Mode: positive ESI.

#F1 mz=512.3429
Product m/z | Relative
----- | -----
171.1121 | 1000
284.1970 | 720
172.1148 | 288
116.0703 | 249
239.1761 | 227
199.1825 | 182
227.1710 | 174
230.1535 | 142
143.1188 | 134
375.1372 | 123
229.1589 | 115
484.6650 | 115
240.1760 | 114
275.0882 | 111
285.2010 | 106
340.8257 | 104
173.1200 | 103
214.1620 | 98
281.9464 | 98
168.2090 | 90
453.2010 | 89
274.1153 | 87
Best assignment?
C25H46N5O6+; most likely C25H45N5O6 as [M+H]+. No structure assigned. This scan alone may not settle the call. tR 3.6 min.
Peak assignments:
- 284.1970 = C14H26N3O3+
- 240.1760 = C17H22N+
- 239.1761 = C13H23N2O2+
- 230.1535 = C15H20NO+
- 229.1589 = C16H21O+
- 199.1825 = C11H23N2O+
- 171.1121 = C8H15N2O2+
- 143.1188 = C7H15N2O+
- 116.0703 = C5H10NO2+

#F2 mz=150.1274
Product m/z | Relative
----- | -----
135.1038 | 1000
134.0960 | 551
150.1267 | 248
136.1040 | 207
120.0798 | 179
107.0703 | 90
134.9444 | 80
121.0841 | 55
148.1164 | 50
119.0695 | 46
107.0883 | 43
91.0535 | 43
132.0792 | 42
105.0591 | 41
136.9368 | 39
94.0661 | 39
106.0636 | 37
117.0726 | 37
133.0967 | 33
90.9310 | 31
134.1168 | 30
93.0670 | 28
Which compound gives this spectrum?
Best ion formula, uncertain: C10H16N+. This scan alone may not settle the call. tR 3.8 min.
Peak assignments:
- 150.1267 = precursor
- 134.0960 = C9H12N+
- 120.0798 = C8H10N+
- 91.0535 = C7H7+

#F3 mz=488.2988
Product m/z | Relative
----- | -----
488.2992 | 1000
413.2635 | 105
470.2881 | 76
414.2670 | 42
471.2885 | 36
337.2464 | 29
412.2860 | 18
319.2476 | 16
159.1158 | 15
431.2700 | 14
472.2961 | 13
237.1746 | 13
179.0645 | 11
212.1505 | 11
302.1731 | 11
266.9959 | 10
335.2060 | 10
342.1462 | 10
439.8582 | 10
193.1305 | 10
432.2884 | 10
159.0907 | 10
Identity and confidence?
[M+Na]+ of C26H43NO6; a weak lead is glycocholic acid, CC(CCC(=O)NCC(=O)O)C1CCC2C3C(O)CC4CC(O)CCC4(C)C3CC(O)C12C or something close to it. tR 4.7 min.
Possible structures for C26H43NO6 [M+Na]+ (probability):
- glycocholic acid, CC(CCC(=O)NCC(=O)O)C1CCC2C3C(O)CC4CC(O)CCC4(C)C3CC(O)C12C 7%
- CNC(=O)OC1CCC2(C)C(C1)CC(O)C1C2CC(O)C2(C)C(C(C)CCC(=O)O)CCC12 5%
- CC(CCC(=O)O)C1CCC2C3C(O)CC4CC(OC(=O)CN)CCC4(C)C3CC(O)C12C 4%
- CC(CCC(=O)NCC(=O)O)C1CCC2C3CC(O)C4CC(O)CCC4(C)C3CC(O)C12C 3%
- not listed 81%
Peak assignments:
- 488.2992 = precursor
- 470.2881 = C26H41NNaO5+
- 413.2635 = C24H38NaO4+
- 319.2476 = C17H35O5+

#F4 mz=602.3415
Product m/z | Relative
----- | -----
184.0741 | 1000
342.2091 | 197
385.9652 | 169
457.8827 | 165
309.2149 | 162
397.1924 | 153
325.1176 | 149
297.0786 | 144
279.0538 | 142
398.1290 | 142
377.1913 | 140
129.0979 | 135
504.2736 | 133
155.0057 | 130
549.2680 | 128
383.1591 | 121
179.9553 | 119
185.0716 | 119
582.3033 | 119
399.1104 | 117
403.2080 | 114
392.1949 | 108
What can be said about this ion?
Best ion formula, uncertain: C30H53NO9P+. This scan alone may not settle the call. tR 4.8 min.
Peak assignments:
- 504.2736 = C24H43NO8P+
- 403.2080 = C16H36O9P+
- 383.1591 = C19H28O6P+

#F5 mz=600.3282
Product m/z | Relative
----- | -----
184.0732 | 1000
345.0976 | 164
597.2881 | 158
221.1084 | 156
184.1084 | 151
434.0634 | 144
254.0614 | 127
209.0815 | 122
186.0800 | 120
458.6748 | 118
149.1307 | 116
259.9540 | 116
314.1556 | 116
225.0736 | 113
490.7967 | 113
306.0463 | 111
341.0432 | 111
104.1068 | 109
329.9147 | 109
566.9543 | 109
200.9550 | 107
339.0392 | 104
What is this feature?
Best ion formula, uncertain: C30H51NO9P+. tR 4.9 min.
Peak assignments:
- 314.1556 = C22H20NO+
- 225.0736 = C11H13O5+
- 209.0815 = C11H13O4+
- 184.1084 = C6H19NO3P+
- 184.0732 = C5H15NO4P+
- 149.1307 = C11H17+
- 104.1068 = C5H14NO+

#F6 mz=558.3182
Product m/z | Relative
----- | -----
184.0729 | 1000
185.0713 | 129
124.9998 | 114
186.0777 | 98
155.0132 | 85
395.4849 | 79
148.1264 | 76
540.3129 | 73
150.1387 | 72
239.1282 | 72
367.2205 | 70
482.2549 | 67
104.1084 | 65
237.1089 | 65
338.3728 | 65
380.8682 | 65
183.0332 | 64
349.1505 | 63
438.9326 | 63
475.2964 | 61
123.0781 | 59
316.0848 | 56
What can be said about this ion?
Probably PC 20:4, C28H48NO8P, as [M+H]+. tR 5.1 min.
Peak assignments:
- 540.3129 = C28H47NO7P+
- 239.1282 = C13H19O4+
- 184.0729 = C5H15NO4P+
- 124.9998 = C2H6O4P+
- 104.1084 = C5H14NO+

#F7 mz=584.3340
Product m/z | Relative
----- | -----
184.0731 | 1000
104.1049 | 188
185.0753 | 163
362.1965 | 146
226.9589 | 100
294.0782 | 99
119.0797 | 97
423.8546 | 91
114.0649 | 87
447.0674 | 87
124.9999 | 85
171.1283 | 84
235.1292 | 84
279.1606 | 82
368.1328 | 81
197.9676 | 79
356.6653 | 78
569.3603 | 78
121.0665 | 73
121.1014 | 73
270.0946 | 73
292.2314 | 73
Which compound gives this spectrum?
Tentatively the lipid PC 22:5 (C30H50NO8P, [M+H]+). tR 5.3 min.
Peak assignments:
- 294.0782 = C17H12NO4+
- 279.1606 = C16H23O4+
- 184.0731 = C5H15NO4P+
- 124.9999 = C2H6O4P+
- 121.1014 = C9H13+
- 121.0665 = C8H9O+

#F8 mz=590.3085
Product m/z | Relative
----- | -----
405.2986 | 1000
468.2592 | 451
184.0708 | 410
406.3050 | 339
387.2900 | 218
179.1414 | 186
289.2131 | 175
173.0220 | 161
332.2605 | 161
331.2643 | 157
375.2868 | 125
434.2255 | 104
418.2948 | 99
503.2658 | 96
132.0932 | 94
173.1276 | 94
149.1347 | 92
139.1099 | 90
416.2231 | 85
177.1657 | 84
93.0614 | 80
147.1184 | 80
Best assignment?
Tentatively the lipid PS 22:3 (C28H48NO10P, [M+H]+). tR 5.5 min.
Peak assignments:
- 418.2948 = C25H40NO4+
- 405.2986 = C25H41O4+
- 387.2900 = C25H39O3+
- 375.2868 = C24H39O3+
- 332.2605 = C21H34NO2+
- 331.2643 = C22H35O2+
- 289.2131 = C19H29O2+
- 179.1414 = C12H19O+
- 177.1657 = C13H21+
- 147.1184 = C11H15+
- 139.1099 = C9H15O+

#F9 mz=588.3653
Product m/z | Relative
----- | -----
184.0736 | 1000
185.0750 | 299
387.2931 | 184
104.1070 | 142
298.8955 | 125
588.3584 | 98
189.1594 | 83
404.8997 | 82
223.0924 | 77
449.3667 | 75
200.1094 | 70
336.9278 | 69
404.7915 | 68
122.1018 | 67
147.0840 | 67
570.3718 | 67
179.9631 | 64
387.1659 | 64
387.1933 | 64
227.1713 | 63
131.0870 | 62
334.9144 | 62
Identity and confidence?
Probably PC 22:3, C30H54NO8P, as [M+H]+. tR 5.6 min.
Peak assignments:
- 449.3667 = C28H49O4+
- 387.1933 = C19H32O6P+
- 131.0870 = C10H11+
- 104.1070 = C5H14NO+

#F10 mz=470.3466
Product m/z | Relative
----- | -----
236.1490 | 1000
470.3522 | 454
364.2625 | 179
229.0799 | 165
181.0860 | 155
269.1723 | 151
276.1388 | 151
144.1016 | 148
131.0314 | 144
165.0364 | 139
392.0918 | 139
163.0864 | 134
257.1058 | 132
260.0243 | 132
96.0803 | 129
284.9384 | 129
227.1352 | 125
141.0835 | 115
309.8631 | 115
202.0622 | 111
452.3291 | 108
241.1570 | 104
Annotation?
Best ion formula, uncertain: C26H48NO6+. tR 5.8 min.
Peak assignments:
- 470.3522 = precursor
- 269.1723 = C15H25O4+
- 241.1570 = C17H21O+
- 236.1490 = C10H22NO5+
- 181.0860 = C10H13O3+
- 144.1016 = C7H14NO2+
- 96.0803 = C6H10N+

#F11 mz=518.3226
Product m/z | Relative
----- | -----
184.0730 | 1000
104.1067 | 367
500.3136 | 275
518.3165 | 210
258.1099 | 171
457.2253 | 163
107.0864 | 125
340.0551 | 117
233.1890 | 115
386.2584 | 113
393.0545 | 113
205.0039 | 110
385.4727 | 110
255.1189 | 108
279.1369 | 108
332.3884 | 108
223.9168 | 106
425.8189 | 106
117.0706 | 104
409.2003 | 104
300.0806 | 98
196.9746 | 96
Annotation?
Tentatively the lipid LPC 18:3 (C26H48NO7P, [M+H]+). tR 5.8 min.
Peak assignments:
- 500.3136 = C26H47NO6P+
- 255.1189 = C20H15+
- 233.1890 = C16H25O+
- 205.0039 = C10H6O3P+
- 184.0730 = C5H15NO4P+
- 117.0706 = C9H9+
- 107.0864 = C8H11+
- 104.1067 = C5H14NO+

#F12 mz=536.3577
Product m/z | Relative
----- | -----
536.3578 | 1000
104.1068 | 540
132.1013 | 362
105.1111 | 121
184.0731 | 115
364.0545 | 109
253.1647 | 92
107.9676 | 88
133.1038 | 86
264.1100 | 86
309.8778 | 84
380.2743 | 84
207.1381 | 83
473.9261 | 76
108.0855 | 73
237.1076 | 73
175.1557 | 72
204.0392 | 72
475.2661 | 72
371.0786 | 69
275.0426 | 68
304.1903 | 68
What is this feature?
[M+H]+ of C30H49NO7; a weak lead is LDGCC 20:5, CCC=CCC=CCC=CCC=CCC=CCCCC(=O)OCC(O)COC(OCC[N+](C)(C)C)C(=O)[O-] or something close to it. This scan alone may not settle the call. tR 5.9 min.
Possible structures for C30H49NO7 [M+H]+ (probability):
- LDGCC 20:5, CCC=CCC=CCC=CCC=CCC=CCCCC(=O)OCC(O)COC(OCC[N+](C)(C)C)C(=O)[O-] 14%
- not listed 86%
Peak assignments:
- 536.3578 = precursor
- 304.1903 = C18H26NO3+
- 264.1100 = C10H18NO7+
- 253.1647 = C11H25O6+
- 207.1381 = C13H19O2+
- 132.1013 = C6H14NO2+
- 104.1068 = C5H14NO+

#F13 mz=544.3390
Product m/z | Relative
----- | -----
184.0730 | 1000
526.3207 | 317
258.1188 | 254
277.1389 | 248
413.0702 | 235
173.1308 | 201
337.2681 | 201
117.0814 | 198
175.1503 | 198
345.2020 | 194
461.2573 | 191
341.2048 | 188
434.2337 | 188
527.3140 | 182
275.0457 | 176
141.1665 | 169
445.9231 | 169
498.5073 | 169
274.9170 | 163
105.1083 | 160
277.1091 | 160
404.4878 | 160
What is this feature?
Best ion formula, uncertain: C28H51NO7P+. tR 6.1 min.
Peak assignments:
- 527.3140 = C28H48O7P+
- 434.2337 = C20H37NO7P+
- 345.2020 = C14H34O7P+
- 341.2048 = C15H34O6P+
- 275.0457 = C14H12O4P+
- 184.0730 = C5H15NO4P+
- 173.1308 = C13H17+

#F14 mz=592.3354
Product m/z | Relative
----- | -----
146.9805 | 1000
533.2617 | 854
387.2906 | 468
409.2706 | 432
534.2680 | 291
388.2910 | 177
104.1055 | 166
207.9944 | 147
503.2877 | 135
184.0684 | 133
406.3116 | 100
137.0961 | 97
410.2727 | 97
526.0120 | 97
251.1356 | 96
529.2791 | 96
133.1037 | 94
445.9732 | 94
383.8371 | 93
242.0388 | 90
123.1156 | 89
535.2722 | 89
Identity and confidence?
Tentatively the lipid LPC 22:5 (C30H52NO7P, [M+Na]+). tR 6.1 min.
Peak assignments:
- 533.2617 = C27H43NaO7P+
- 146.9805 = C2H5NaO4P+
- 137.0961 = C9H13O+
- 104.1055 = C5H14NO+

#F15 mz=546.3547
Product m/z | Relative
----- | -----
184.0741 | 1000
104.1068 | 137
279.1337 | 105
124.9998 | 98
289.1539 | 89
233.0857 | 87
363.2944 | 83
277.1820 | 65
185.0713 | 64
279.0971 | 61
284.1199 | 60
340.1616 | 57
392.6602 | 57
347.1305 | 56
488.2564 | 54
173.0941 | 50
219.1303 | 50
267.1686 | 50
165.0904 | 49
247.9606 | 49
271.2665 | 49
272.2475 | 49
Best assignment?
C28H53NO7P+; most likely C28H52NO7P as [M+H]+. No structure assigned. tR 6.2 min.
Peak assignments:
- 289.1539 = C14H26O4P+
- 279.1337 = C12H24O5P+
- 279.0971 = C11H20O6P+
- 173.0941 = C12H13O+
- 165.0904 = C10H13O2+
- 124.9998 = C2H6O4P+
- 104.1068 = C5H14NO+

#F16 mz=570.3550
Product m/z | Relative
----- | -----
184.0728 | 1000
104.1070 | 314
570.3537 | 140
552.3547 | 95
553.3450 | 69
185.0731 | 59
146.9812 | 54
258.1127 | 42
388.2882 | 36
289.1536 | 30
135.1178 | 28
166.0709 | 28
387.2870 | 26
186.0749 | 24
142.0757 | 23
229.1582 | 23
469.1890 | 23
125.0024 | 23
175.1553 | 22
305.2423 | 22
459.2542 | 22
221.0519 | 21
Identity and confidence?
Probably LPC 22:5, C30H52NO7P, as [M+H]+. tR 6.2 min.
Peak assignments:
- 570.3537 = precursor
- 184.0728 = C5H15NO4P+
- 104.1070 = C5H14NO+

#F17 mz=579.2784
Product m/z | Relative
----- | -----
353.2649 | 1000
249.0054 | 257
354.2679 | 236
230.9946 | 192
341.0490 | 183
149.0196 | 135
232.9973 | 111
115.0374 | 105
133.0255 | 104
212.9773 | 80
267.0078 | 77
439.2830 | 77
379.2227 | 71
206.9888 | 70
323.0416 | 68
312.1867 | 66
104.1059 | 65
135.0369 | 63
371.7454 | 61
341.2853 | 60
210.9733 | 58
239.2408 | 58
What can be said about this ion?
Tentatively the lipid SQMG 16:0 (C25H48O11S, [M+Na]+). tR 6.3 min.
Peak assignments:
- 439.2830 = C23H44NaO4S+
- 341.0490 = C9H18NaO10S+
- 323.0416 = C9H16NaO9S+
- 232.9973 = C4H9O9S+
- 210.9733 = C4H3O10+

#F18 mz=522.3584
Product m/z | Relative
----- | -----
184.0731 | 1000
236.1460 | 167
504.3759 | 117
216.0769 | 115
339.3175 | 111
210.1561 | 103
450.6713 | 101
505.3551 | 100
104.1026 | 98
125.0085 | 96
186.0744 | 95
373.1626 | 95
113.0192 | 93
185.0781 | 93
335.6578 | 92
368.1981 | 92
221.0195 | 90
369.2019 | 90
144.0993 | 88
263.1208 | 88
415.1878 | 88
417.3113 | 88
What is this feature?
Best ion formula, uncertain: C26H53NO7P+. Class: Glycerophospholipids. tR 6.3 min.
Peak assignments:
- 417.3113 = C23H46O4P+
- 369.2019 = C16H34O7P+
- 236.1460 = C17H18N+
- 221.0195 = C7H10O6P+
- 216.0769 = C9H15NO3P+
- 186.0744 = C8H12NO4+
- 184.0731 = C5H15NO4P+

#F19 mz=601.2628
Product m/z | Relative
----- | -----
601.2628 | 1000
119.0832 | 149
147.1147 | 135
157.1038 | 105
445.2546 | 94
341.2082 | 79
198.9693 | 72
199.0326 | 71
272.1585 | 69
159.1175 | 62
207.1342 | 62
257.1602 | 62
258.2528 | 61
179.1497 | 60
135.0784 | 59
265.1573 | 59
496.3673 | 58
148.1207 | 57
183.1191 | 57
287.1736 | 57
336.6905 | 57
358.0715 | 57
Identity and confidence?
Best ion formula, uncertain: C30H42NaO11+. tR 6.3 min.
Possible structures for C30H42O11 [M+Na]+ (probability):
- C=C1C(OC(C)=O)CC(OC(C)=O)C(C)(C)C=CC(C)C(=O)C2(OC(C)=O)CC(C)C(OC(C)=O)C2C1OC(C)=O 10%
- not listed 90%
Peak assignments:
- 601.2628 = precursor
- 207.1342 = C11H20NaO2+
- 198.9693 = CH4NaO10+
- 159.1175 = C12H15+
- 135.0784 = C7H12NaO+

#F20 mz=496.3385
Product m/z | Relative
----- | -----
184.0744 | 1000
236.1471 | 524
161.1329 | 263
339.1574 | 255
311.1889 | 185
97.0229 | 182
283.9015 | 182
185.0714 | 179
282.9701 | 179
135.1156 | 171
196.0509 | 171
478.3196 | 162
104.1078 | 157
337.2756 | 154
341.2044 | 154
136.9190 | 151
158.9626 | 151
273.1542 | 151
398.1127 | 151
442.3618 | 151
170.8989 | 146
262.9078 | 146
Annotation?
Best ion formula, uncertain: C24H51NO7P+. tR 6.3 min.

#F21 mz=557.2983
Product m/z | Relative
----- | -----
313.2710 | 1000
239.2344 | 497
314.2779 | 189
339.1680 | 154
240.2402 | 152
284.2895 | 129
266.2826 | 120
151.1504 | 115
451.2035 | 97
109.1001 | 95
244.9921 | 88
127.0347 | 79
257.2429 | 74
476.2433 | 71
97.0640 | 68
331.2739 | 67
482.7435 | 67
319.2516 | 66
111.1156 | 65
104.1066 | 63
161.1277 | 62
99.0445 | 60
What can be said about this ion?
Tentatively the lipid SQMG 16:0 (C25H48O11S, [M+H]+). This scan alone may not settle the call. tR 6.3 min.
Peak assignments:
- 339.1680 = C14H27O9+
- 319.2516 = C17H35O5+
- 313.2710 = C19H37O3+
- 239.2344 = C16H31O+
- 111.1156 = C8H15+
- 109.1001 = C8H13+
- 99.0445 = C5H7O2+
- 97.0640 = C6H9O+

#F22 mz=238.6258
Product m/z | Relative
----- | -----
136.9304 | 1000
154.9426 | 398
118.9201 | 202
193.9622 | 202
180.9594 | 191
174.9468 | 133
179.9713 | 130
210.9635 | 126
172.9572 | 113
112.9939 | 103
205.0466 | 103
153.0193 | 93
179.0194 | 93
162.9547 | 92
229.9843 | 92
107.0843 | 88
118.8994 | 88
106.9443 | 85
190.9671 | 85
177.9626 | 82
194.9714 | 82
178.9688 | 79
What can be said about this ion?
Likely inorganic or metal-containing ion. This scan alone may not settle the call. tR 6.4 min.

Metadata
Organism or sample type: Acropora yongei
Instrument: maXis
Run details: extract: 70% methanol; method: C18 UPLC, positive ESI, maXis Q-TOF; material: coral tissue extract
Study: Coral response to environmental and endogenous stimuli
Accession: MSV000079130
